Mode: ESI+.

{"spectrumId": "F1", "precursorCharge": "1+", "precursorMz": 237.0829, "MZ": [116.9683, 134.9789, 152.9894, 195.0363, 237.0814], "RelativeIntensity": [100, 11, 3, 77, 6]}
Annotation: Reads as calcium adduct ion (CaC8H21O3S+). RT 2379 s.

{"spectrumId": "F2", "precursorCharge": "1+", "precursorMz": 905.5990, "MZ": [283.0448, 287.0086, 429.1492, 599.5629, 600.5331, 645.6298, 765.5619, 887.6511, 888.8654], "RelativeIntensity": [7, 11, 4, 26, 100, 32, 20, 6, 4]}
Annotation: A weak lead: PI 38:4, C47H83O13P, [M+NH4]+. The selected precursor is its M+1 isotope peak. RT 2513 s.

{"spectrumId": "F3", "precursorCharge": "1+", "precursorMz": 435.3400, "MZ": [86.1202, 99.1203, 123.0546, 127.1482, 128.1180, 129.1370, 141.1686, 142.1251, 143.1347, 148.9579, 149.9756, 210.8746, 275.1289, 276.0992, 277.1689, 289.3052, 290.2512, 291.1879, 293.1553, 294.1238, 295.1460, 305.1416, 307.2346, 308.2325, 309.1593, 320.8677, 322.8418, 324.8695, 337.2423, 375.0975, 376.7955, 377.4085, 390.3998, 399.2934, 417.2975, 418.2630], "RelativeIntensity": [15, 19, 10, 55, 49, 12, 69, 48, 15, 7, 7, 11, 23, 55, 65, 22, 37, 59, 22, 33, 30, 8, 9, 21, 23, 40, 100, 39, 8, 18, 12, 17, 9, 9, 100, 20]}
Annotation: Low-mass fragments fit 128.1180 C6H14N3+, 127.1482 C9H19+. Formula: undetermined. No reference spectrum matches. RT 2300 s.

{"spectrumId": "F4", "precursorCharge": "1+", "precursorMz": 464.3740, "MZ": [97.0655, 99.0451, 100.1119, 113.0599, 115.8932, 151.0294, 171.1378, 174.8411, 185.0912, 199.1320, 305.9650, 309.3242, 335.9267, 464.3694], "RelativeIntensity": [50, 31, 100, 39, 28, 25, 48, 25, 23, 27, 24, 26, 23, 54], "assignment": ["C6H9O+", "C5H7O2+", "C6H14N+", "C6H9O2+", "", "", "C10H19O2+", "", "", "", "", "", "", "C28H50NO4+ precursor"]}
Annotation: Ion formula probably C28H50NO4+. RT 2359 s.

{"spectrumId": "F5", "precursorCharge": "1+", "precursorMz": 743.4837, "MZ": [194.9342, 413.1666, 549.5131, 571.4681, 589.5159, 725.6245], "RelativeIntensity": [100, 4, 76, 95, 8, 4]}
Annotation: Ion formula probably C38H73NaO10P+. RT 2429 s.

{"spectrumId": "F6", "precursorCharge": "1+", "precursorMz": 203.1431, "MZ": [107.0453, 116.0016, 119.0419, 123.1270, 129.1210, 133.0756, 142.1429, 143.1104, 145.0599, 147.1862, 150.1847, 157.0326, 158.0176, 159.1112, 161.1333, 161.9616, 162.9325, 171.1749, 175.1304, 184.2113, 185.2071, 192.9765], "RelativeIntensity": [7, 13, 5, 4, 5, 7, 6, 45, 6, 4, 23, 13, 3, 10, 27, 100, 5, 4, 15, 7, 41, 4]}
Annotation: Mass differences fit C2H2O to 161.1333. Low-mass fragments fit 161.1333 C12H17+, 133.0756 C8H9N2+. Formula: undetermined. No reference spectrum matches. RT 2500 s.

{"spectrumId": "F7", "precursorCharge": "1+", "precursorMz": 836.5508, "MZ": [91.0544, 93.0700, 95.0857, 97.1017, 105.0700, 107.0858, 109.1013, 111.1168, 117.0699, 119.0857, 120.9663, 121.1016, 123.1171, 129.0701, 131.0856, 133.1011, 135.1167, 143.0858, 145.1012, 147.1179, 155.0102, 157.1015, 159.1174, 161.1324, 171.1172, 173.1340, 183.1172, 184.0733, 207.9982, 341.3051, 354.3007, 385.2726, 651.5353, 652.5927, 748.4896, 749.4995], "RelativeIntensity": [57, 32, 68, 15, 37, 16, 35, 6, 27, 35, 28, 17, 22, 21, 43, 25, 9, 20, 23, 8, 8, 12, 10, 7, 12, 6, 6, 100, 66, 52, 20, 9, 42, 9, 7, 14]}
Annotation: Low-mass fragments fit 171.1172 C13H15+, 161.1324 C12H17+, 159.1174 C12H15+, 157.1015 C12H13+, 145.1012 C11H13+, 143.0858 C11H11+, 135.1167 C10H15+, 133.1011 C10H13+, 131.0856 C10H11+, 129.0701 C10H9+, 123.1171 C9H15+, 121.1016 C9H13+, 119.0857 C9H11+, 117.0699 C9H9+, 111.1168 C8H15+, 109.1013 C8H13+, 107.0858 C8H11+, 105.0700 C8H9+, 97.1017 C7H13+, 95.0857 C7H11+, 93.0700 C7H9+, 91.0544 C7H7+. Possible markers: 91.0544 (benzyl or tropylium). Formula: undetermined. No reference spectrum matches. RT 2527 s.

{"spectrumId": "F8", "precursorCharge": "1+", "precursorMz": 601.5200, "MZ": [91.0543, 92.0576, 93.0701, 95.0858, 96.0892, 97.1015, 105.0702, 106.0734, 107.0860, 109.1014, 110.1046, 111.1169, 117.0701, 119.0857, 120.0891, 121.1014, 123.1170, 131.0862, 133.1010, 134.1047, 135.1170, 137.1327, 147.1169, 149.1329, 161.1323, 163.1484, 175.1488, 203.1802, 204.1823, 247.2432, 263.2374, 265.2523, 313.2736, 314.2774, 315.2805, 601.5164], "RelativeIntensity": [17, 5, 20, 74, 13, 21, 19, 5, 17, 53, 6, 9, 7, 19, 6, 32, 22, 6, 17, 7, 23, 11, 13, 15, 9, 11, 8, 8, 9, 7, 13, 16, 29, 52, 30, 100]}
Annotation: Low-mass fragments fit 163.1484 C12H19+, 161.1323 C12H17+, 149.1329 C11H17+, 147.1169 C11H15+, 137.1327 C10H17+, 135.1170 C10H15+, 133.1010 C10H13+, 131.0862 C10H11+, 123.1170 C9H15+, 121.1014 C9H13+, 119.0857 C9H11+, 117.0701 C9H9+, 111.1169 C8H15+, 109.1014 C8H13+, 107.0860 C8H11+, 105.0702 C8H9+, 97.1015 C7H13+, 95.0858 C7H11+, 93.0701 C7H9+, 91.0543 C7H7+. Possible markers: 91.0543 (benzyl or tropylium). Formula: undetermined. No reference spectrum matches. RT 2524 s.

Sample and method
Organism or sample type: Mus musculus
Mass spectrometer: LTQ Orbitrap Velos
Preparation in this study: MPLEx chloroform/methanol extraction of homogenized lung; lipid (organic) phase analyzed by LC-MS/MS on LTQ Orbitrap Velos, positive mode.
Sample metadata: method: lipidomics LC-MS/MS positive mode, LTQ Orbitrap Velos; material: lung; time: 1 days
Project: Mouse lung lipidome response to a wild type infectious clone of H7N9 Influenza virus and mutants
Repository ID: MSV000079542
